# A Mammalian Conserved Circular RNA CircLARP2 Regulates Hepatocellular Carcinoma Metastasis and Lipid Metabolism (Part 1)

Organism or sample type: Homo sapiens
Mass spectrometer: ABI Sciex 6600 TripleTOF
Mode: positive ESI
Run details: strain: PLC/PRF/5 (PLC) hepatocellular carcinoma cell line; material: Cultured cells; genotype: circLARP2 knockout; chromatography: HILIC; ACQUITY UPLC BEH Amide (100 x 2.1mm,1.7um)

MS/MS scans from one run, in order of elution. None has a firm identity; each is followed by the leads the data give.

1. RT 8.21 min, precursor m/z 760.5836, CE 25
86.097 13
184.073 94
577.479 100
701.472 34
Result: Ion formula C42H83NO8P+; adduct and structure open. The spectrum may be mixed.

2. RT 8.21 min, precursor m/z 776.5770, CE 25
86.097 20 C5H12N+
146.982 37
184.073 63 C5H15NO4P+
285.242 6 C17H33O3+
571.471 9
593.453 100 C32H66O7P+
717.445 46
Result: A weak lead: PC 34:1;O, C42H82NO9P, [M+H]+. A better scan would help confirm this. The spectrum may be mixed.

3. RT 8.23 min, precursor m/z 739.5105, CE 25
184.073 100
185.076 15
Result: Ion formula probably C39H77KN2O6P+. Another ion of the same compound would help confirm this. The spectrum may be mixed.

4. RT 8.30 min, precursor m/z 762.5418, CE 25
79.055 4 C6H7+
81.070 6 C6H9+
91.055 5 C7H7+
93.070 6 C7H9+
95.086 6 C7H11+
121.101 5 C9H13+
131.085 4 C10H11+
135.117 4 C10H15+
184.073 71 C5H15NO4P+
237.221 5 C16H29O+
311.258 4 C19H35O3+
621.486 100
762.547 4 precursor
Result: Ion formula probably C44H77NO7P+. Another ion of the same compound would help confirm this. The spectrum may be mixed.

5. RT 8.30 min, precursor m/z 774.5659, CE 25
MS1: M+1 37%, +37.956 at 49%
86.097 4 C5H12N+
184.073 100 C5H15NO4P+
591.495 6
774.563 9 precursor
Result: Ion formula probably C42H81NO9P+. A better scan would help confirm this.

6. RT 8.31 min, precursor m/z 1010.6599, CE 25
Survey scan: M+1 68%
238.252 9
250.253 100 C17H32N+
264.268 9 C18H34N+
268.263 11 C17H34NO+
488.483 13 C33H62NO+
506.492 57 C33H64NO2+
830.594 6
992.661 6
Result: Likely formula C51H95NO18 ([M+H]+, ion C51H96NO18+). Class: Sphingolipids.
Candidates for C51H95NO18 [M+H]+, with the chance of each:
CCCCCCCCCCCCC=CC(O)C(COC1OC(CO)C(OC2OC(CO)C(OC3OC(CO)C(O)C(O)C3O)C(O)C2O)C(O)C1O)NC(=O)CCCCCCCCCCCCCCC 0.28
none of these 0.72

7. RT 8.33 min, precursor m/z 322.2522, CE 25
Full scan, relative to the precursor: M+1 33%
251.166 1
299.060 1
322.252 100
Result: Likely siloxane background ion.

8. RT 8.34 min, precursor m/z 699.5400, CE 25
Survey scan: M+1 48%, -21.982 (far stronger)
86.097 18 C5H12N+
146.982 29 C2H5NaO4P+
494.493 7 C32H64NO2+
516.474 80 C32H63NNaO2+
640.466 100 C34H68NNaO6P+
699.540 47 precursor
Result: Likely formula C37H77N2O6P ([M+Na]+, ion C37H77N2NaO6P+).

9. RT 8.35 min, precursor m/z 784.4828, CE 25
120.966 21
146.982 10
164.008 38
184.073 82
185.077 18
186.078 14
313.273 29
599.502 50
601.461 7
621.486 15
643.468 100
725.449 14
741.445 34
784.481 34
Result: No annotation. The spectrum may be mixed.

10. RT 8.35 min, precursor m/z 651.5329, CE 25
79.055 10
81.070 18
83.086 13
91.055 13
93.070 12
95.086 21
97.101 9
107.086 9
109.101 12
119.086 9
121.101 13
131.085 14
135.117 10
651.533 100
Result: Ranked ion formulas (unconfirmed): C43H71O4+, score 0.85; C35H75N2O6S+, score 0.10. Under C43H71O4+: fragment formulas: 135.117 C10H15+, 131.085 C10H11+, 121.101 C9H13+, 119.086 C9H11+, 109.101 C8H13+, 107.086 C8H11+, 97.101 C7H13+, 95.086 C7H11+, 93.070 C7H9+, 91.055 C7H7+, 83.086 C6H11+, 81.070 C6H9+, 79.055 C6H7+.

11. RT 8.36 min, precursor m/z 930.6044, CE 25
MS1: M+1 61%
81.070 5 C6H9+
95.086 6 C7H11+
119.086 4 C9H11+
121.101 4 C9H13+
203.179 7 C15H23+
265.252 4 C18H33O+
286.990 38
287.993 6
339.289 52 C21H39O3+
625.518 100
Result: A weak lead: PI 40:5, C49H85O13P, [M+NH4]+.

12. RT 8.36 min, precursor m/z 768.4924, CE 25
86.097 12 C5H12N+
162.955 28 C2H5KO4P+
184.073 100
709.419 24
768.487 16 precursor
Result: Likely formula C40H76NO8P ([M+K]+, ion C40H76KNO8P+). Class: Glycerophospholipids. Another ion of the same compound would help confirm this. The spectrum may be mixed.

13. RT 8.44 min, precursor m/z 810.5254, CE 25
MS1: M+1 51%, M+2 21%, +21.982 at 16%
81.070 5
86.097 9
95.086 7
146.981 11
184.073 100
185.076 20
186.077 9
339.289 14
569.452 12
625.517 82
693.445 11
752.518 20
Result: Likely formula C44H76NO10P ([M+H]+, ion C44H77NO10P+).

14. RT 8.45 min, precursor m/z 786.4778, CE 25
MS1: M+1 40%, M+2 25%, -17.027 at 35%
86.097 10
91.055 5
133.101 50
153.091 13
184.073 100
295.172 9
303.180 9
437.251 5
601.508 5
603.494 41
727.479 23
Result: Low-mass fragments fit 133.101 C10H13+, 91.055 C7H7+, 86.097 C5H12N+.

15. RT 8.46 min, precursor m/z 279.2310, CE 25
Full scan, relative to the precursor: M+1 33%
81.070 17 C6H9+
95.086 19 C7H11+
107.086 11 C8H11+
109.101 13 C8H13+
121.101 18 C9H13+
123.117 9 C9H15+
135.080 9 C9H11O+
135.117 10 C10H15+
141.127 7 C9H17O+
149.023 71
149.096 8 C10H13O+
243.210 15 C18H27+
261.221 22 C18H29O+
279.231 100 precursor
Result: Ion formula C18H31O2+; adduct and structure open. Class: Fatty Acyls.

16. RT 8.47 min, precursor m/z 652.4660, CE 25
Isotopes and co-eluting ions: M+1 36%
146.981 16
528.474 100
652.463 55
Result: Ranked ion formulas (unconfirmed): C35H68NNaO6P+, score 0.08.

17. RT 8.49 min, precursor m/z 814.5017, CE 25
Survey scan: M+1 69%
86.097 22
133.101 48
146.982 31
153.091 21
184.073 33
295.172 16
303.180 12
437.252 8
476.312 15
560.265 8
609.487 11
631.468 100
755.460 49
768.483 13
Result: Low-mass fragments fit 133.101 C10H13+, 86.097 C5H12N+.

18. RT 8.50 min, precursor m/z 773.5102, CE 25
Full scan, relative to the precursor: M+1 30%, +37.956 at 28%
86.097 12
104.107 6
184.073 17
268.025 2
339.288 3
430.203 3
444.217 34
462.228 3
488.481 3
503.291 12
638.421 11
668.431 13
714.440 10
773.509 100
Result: Mass differences fit C3H9N to 714.440. Low-mass fragments fit 104.107 C5H14NO+, 86.097 C5H12N+.

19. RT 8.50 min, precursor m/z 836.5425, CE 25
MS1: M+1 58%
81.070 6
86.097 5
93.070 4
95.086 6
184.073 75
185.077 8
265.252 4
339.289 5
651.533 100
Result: Ion formula C46H79NO10P+; adduct and structure open.

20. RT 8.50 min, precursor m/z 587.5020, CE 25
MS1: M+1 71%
79.055 9 C6H7+
81.070 20 C6H9+
83.086 13 C6H11+
85.102 12 C6H13+
93.070 21 C7H9+
95.086 29 C7H11+
107.086 13 C8H11+
109.101 18 C8H13+
121.101 12 C9H13+
191.179 12 C14H23+
239.236 9 C16H31O+
313.273 100 C19H37O3+
327.288 10
587.502 90 precursor
Result: Ion formula probably C38H67O4+.

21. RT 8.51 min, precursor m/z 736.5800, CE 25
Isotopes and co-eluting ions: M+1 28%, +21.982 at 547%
184.073 100 C5H15NO4P+
736.581 7 precursor
Result: A weak lead: PC O-32:0;O, C40H82NO8P, [M+H]+.

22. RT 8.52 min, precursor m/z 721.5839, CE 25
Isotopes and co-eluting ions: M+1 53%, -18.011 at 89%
184.073 100 C5H15NO4P+
Result: Likely formula C39H81N2O7P ([M+H]+, ion C39H82N2O7P+).

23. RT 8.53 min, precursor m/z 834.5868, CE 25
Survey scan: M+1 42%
86.097 4 C5H12N+
184.073 100 C5H15NO4P+
506.359 4
649.517 8
Result: A weak lead: PC 36:2;O3, C44H84NO11P, [M+H]+.

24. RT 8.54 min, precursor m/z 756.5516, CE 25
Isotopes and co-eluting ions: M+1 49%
184.073 100 C5H15NO4P+
756.552 5 precursor
Result: Likely formula C42H78NO8P ([M+H]+, ion C42H79NO8P+). Class: Glycerophospholipids.

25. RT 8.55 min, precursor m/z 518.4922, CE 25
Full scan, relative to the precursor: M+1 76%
250.253 9 C17H32N+
262.252 100 C18H32N+
264.268 5 C18H34N+
280.263 19 C18H34NO+
500.482 13 C34H62NO+
518.493 18 precursor
Result: A weak lead: Cer 34:2;O2, C34H65NO3, [M+H-H2O]+.

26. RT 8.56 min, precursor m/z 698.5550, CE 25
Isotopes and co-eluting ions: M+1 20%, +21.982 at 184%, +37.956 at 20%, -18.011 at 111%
184.073 6
250.252 8 C17H32N+
262.252 100 C18H32N+
280.263 11 C18H34NO+
500.482 9 C34H62NO+
518.492 19 C34H64NO2+
680.542 10
Result: A weak lead: HexCer 34:2;O2, C40H75NO8, [M+H]+.

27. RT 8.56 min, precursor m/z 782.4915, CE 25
184.073 100
185.076 20
186.077 8
207.998 4 C3H8NNaO6P+
Result: Ion formula probably C40H74NNaO10P+. Another ion of the same compound would help confirm this. The spectrum may be mixed.

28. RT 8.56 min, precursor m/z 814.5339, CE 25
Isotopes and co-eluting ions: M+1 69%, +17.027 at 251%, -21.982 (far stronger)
86.097 19 C5H12N+
133.101 8 C10H13+
146.982 22 C2H5NaO4P+
184.073 100
207.998 7 C3H8NNaO6P+
305.980 6
476.313 9
560.264 4
609.487 7
631.468 63
755.461 34 C42H69NaO8P+
768.483 8
Result: Ion formula probably C45H78NNaO8P+. Class: Glycerophospholipids.

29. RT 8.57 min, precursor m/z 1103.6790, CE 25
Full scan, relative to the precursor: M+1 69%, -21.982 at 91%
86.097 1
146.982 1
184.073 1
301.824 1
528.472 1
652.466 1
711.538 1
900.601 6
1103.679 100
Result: Mass differences fit C8H13NO5 to 900.601. Low-mass fragments fit 86.097 C5H12N+.
